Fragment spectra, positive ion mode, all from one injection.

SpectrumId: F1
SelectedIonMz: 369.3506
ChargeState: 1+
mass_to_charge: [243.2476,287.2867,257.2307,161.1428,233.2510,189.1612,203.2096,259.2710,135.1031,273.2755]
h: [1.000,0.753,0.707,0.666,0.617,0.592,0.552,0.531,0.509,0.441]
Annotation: Best ion formula, uncertain: C27H45+. This scan alone may not settle the call. Some main peaks are unassigned, so the spectrum may be mixed. Eluted at 1716 s.

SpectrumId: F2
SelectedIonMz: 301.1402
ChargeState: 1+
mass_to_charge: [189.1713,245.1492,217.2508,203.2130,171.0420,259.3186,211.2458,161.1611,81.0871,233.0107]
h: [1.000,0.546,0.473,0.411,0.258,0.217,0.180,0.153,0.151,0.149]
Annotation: Best ion formula, uncertain: C16H22NaO4+. This scan alone may not settle the call. Eluted at 1719 s.

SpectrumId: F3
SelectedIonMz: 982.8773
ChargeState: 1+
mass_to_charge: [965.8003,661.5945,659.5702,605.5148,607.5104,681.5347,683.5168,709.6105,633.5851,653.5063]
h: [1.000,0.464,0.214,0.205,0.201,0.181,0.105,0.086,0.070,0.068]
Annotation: Best ion formula, uncertain: C63H116NO6+. Some main peaks are unassigned, so the spectrum may be mixed. Eluted at 1724 s.

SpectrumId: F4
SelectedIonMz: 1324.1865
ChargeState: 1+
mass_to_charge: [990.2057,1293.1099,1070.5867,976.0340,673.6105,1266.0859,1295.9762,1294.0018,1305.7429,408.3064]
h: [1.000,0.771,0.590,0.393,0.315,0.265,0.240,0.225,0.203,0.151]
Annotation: Best ion formula, uncertain: C90H156NaO4+. Another ion of the same compound would help confirm this. Some main peaks are unassigned, so the spectrum may be mixed. Eluted at 1727 s.

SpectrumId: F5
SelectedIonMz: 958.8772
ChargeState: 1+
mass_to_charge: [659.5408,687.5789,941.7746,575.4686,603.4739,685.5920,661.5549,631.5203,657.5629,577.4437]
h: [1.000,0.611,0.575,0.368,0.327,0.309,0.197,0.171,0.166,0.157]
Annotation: Best ion formula, uncertain: C61H116NO6+. Some main peaks are unassigned, so the spectrum may be mixed. Eluted at 1732 s.

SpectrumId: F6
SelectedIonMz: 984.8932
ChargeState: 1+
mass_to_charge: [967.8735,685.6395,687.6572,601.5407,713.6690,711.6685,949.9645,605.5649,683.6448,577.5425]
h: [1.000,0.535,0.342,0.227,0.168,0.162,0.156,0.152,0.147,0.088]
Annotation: Best ion formula, uncertain: C63H118NO6+. Eluted at 1735 s.

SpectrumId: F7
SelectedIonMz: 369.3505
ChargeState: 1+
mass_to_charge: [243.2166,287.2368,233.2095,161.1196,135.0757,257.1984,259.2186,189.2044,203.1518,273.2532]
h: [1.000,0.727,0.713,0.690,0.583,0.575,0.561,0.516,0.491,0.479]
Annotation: Best ion formula, uncertain: C27H45+. This scan alone may not settle the call. Some main peaks are unassigned, so the spectrum may be mixed. Eluted at 1737 s.

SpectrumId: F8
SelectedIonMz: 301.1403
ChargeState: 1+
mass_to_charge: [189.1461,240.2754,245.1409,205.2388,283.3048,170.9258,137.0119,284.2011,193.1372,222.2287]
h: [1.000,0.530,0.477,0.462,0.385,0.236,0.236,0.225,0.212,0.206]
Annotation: Best ion formula, uncertain: C16H22NaO4+. This scan alone may not settle the call. Eluted at 1743 s.

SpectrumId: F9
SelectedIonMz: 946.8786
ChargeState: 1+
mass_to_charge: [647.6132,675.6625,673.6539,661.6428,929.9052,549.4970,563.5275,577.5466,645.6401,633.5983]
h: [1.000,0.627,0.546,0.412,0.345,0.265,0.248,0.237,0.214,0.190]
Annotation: Best ion formula, uncertain: C60H116NO6+. Eluted at 1745 s.

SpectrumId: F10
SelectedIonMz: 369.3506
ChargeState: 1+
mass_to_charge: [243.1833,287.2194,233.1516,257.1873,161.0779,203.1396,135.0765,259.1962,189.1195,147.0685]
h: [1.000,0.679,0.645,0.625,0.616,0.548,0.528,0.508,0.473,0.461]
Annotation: Composition C27H45+; not identified further. This scan alone may not settle the call. Some main peaks are unassigned, so the spectrum may be mixed. Eluted at 1747 s.

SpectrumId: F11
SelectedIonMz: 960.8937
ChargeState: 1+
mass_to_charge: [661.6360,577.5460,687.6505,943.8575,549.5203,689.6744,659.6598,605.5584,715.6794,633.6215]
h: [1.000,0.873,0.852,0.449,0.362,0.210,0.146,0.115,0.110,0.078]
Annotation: Best ion formula, uncertain: C61H118NO6+. Eluted at 1752 s.
Fragment ions: m/z 687.6505 C42H87O6+ | m/z 715.6794 C44H91O6+

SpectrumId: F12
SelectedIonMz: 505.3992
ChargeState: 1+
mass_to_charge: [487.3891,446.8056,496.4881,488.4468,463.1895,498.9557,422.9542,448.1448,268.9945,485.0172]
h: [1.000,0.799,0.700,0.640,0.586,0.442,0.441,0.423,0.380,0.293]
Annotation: Best ion formula, uncertain: C30H53N2O4+. Some main peaks are unassigned, so the spectrum may be mixed. Eluted at 1752 s.

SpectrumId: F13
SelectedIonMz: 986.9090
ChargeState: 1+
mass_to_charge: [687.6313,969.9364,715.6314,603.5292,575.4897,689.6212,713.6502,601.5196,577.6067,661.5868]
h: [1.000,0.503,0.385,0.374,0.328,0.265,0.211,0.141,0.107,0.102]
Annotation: Composition C63H120NO6+; not identified further. Eluted at 1758 s.

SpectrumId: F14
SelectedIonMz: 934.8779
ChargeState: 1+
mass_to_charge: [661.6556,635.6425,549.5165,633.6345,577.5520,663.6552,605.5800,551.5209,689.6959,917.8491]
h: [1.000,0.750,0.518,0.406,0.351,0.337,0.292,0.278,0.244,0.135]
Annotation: Composition C59H116NO6+; not identified further. This scan alone may not settle the call. Eluted at 1759 s.

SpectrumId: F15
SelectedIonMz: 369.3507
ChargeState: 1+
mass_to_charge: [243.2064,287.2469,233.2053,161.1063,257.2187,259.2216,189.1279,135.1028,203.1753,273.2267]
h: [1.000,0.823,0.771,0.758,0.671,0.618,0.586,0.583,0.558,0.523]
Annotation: Composition C27H45+; not identified further. This scan alone may not settle the call. Some main peaks are unassigned, so the spectrum may be mixed. Eluted at 1759 s.

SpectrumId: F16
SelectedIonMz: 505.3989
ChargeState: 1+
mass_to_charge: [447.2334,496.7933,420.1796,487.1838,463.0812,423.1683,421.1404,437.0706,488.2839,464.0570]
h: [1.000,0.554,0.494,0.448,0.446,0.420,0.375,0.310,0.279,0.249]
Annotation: Best ion formula, uncertain: C30H53N2O4+. This scan alone may not settle the call. Some main peaks are unassigned, so the spectrum may be mixed. Eluted at 1762 s.

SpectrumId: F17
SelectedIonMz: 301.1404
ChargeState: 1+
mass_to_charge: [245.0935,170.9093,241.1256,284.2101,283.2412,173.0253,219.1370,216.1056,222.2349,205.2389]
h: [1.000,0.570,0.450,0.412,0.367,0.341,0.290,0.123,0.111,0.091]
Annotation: Best ion formula, uncertain: C16H22NaO4+. Eluted at 1772 s.

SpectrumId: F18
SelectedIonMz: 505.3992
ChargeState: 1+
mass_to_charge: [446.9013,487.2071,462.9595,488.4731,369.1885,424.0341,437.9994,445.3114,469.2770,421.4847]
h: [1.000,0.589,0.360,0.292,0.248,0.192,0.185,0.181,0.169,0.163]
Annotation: Best ion formula, uncertain: C30H53N2O4+. This scan alone may not settle the call. Some main peaks are unassigned, so the spectrum may be mixed. Eluted at 1773 s.

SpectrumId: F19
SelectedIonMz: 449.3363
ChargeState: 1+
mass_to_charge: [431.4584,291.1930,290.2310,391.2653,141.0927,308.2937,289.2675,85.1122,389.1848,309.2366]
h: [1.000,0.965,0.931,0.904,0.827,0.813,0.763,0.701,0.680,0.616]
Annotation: Best ion formula, uncertain: C26H45N2O4+. This scan alone may not settle the call. Some main peaks are unassigned, so the spectrum may be mixed. Eluted at 1776 s.

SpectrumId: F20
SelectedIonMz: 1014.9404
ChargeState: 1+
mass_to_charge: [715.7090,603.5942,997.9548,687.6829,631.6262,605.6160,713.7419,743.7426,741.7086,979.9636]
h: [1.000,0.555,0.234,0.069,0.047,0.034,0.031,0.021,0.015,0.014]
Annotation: Best ion formula, uncertain: C65H124NO6+. Eluted at 1777 s.

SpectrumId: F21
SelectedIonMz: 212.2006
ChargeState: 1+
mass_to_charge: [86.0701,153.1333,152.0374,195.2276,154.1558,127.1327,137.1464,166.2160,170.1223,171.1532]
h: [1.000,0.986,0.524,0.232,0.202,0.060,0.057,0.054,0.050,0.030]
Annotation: Best ion formula, uncertain: C13H26NO+. Some main peaks are unassigned, so the spectrum may be mixed. Eluted at 1777 s.

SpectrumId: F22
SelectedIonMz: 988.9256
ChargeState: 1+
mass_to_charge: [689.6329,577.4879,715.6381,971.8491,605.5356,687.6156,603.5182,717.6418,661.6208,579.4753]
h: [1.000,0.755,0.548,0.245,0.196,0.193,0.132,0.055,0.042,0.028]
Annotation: Composition C63H122NO6+; not identified further. Eluted at 1780 s.

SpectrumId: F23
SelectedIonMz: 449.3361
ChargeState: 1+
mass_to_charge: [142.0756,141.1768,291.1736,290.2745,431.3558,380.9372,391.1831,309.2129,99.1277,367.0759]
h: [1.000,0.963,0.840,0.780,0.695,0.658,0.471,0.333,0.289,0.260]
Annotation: Best ion formula, uncertain: C26H45N2O4+. This scan alone may not settle the call. Some main peaks are unassigned, so the spectrum may be mixed. Eluted at 1785 s.

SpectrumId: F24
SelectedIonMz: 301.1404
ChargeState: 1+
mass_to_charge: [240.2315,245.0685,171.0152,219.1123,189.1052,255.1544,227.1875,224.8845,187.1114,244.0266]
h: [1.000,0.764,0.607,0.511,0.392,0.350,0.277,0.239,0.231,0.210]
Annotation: Best ion formula, uncertain: C16H22NaO4+. This scan alone may not settle the call. Eluted at 1797 s.

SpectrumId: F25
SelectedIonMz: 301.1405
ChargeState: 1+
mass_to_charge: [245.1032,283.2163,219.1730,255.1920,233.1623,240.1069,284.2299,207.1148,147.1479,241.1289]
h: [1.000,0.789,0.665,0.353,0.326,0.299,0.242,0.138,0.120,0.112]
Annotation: Best ion formula, uncertain: C16H22NaO4+. This scan alone may not settle the call. Eluted at 1805 s.

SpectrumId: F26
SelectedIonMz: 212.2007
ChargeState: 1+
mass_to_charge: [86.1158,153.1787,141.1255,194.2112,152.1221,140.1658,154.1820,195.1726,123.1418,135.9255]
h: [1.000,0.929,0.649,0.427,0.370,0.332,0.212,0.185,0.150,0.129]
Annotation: Best ion formula, uncertain: C13H26NO+. Some main peaks are unassigned, so the spectrum may be mixed. Eluted at 1810 s.

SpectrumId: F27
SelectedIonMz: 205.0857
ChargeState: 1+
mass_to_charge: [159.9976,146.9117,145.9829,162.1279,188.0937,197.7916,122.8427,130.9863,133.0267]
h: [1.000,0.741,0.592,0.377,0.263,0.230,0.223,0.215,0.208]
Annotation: Best ion formula, uncertain: C12H13O3+. This scan alone may not settle the call. Eluted at 1810 s.

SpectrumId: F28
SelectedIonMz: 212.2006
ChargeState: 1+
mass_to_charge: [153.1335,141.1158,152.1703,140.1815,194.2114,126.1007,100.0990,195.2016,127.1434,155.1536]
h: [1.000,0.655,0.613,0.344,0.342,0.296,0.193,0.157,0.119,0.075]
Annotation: Best ion formula, uncertain: C13H26NO+. This scan alone may not settle the call. Some main peaks are unassigned, so the spectrum may be mixed. Eluted at 1821 s.

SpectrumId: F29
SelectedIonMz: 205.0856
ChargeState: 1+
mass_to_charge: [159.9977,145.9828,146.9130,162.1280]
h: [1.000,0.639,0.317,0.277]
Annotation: Best ion formula, uncertain: C12H13O3+. This scan alone may not settle the call. Eluted at 1822 s.

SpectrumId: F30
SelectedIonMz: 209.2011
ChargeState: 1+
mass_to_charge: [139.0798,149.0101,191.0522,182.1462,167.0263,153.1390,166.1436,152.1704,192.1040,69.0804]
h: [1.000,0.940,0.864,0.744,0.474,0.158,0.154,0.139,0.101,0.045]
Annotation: Composition C13H25N2+; not identified further. This scan alone may not settle the call. Some main peaks are unassigned, so the spectrum may be mixed. Eluted at 1827 s.

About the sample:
Source: Homo sapiens
Acquired on: LTQ Orbitrap Velos
Sample metadata: treatment: Zika virus infection; time: 24 h post infection; material: cultured cells (lipid extract); method: positive ion mode lipidomics, LC-MS/MS; strain: Huh7 cell line
Data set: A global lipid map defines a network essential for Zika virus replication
Tags: lipidomics, Zika virus
Repository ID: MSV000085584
